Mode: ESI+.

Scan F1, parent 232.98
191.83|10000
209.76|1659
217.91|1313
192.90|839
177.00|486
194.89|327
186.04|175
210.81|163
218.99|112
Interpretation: Likely inorganic or metal-containing ion. A better scan would help confirm this. (p = 0.78). Retention time: 787 s. Collision energy 35.

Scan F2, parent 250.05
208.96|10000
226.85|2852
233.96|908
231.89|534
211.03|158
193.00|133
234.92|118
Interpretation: Likely inorganic or metal-containing ion. (p = 0.65). Retention time: 803 s. Collision energy 35.

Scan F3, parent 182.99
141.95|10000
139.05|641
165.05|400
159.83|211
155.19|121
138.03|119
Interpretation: Likely inorganic or metal-containing ion. A better scan would help confirm this. (p = 0.78). Retention time: 808 s. Collision energy 35.

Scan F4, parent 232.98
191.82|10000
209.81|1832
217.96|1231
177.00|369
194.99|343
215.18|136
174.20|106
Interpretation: Likely inorganic or metal-containing ion. (p = 0.80). Retention time: 822 s. Collision energy 35.

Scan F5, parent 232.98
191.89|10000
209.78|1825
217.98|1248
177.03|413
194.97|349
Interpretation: Likely inorganic or metal-containing ion. (p = 0.65). Retention time: 865 s. Collision energy 35.

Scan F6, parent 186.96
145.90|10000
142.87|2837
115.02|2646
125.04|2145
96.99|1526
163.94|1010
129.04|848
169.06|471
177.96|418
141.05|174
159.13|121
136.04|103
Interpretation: Likely inorganic or metal-containing ion. A better scan would help confirm this. (p = 0.78). Retention time: 867 s. Collision energy 35.

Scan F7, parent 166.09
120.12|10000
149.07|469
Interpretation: Tentative composition C9H12NO2+. A better scan would help confirm this. Retention time: 886 s. Collision energy 35.

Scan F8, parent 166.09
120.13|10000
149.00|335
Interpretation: Tentative composition C9H12NO2+. A better scan would help confirm this. Retention time: 888 s. Collision energy 35.

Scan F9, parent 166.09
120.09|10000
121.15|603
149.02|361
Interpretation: Tentative composition C9H12NO2+. Retention time: 889 s. Collision energy 35.

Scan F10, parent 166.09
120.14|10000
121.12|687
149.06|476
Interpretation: Tentative composition C9H12NO2+. A better scan would help confirm this. Retention time: 890 s. Collision energy 35.

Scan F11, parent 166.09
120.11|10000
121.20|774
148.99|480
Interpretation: Tentative composition C9H12NO2+. A better scan would help confirm this. Retention time: 892 s. Collision energy 35.

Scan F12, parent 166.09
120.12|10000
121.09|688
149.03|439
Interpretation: Tentative composition C9H12NO2+. A better scan would help confirm this. Retention time: 894 s. Collision energy 35.

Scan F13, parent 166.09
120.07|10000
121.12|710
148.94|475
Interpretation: Tentative composition C9H12NO2+. A better scan would help confirm this. Retention time: 897 s. Collision energy 35.

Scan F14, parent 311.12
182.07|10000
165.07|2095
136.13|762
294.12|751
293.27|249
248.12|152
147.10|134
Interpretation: Likely Glutamyltyrosine, NC(CCC(=O)NC(Cc1ccc(O)cc1)C(=O)O)C(=O)O or a close isomer (C14H18N2O6, [M+H]+). A better scan would help confirm this. (p = 0.70). Retention time: 904 s. Collision energy 35.
Ranked candidates for C14H18N2O6 [M+H]+: Glutamyltyrosine, NC(CCC(=O)NC(Cc1ccc(O)cc1)C(=O)O)C(=O)O (0.28); alpha-Glutamyl-Tyrosine, NC(CCC(=O)O)C(=O)NC(Cc1ccc(O)cc1)C(=O)O (0.05); something else (0.67)

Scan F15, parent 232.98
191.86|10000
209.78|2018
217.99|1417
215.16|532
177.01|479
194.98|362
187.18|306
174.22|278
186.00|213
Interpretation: Likely inorganic or metal-containing ion. A better scan would help confirm this. (p = 0.78). Retention time: 938 s. Collision energy 35.

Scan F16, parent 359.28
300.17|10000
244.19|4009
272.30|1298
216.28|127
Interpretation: Tentative composition C21H35N4O+. A better scan would help confirm this. Retention time: 957 s. Collision energy 35.

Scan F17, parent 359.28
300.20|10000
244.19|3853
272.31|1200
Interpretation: Tentative composition C21H35N4O+. A better scan would help confirm this. Retention time: 960 s. Collision energy 35.

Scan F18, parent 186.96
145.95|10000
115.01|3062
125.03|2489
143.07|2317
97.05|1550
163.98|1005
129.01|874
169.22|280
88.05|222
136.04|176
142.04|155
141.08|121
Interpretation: Likely inorganic or metal-containing ion. A better scan would help confirm this. (p = 0.78). Retention time: 990 s. Collision energy 35.

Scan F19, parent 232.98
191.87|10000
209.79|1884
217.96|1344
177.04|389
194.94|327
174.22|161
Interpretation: Likely inorganic or metal-containing ion. A better scan would help confirm this. (p = 0.78). Retention time: 990 s. Collision energy 35.

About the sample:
Listed for the study as a whole: Physcomitrium patens, blank sample
MS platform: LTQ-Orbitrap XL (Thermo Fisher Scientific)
Sample metadata: strain: Gransden; organism: Physcomitrium patens; tissue: gametophore; treatment: 18O treatment
Project: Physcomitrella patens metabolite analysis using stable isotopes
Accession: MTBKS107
